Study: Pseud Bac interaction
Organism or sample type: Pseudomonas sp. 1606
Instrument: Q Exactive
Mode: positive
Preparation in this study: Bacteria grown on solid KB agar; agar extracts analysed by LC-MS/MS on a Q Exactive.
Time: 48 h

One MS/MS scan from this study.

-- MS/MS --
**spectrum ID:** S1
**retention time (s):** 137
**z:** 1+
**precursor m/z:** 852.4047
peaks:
- 172.0228;7% "C5H3N5NaO+"
- 174.0020;6%
- 180.9758;6%
- 437.2343;7%
- 480.2433;12%
- 666.3389;11%
- 803.8813;7%
- 852.4084;100% "precursor"
Assignment: Tentative composition C35H59N9NaO14+. This ion alone may not settle the call. Estimated probability 0.70.
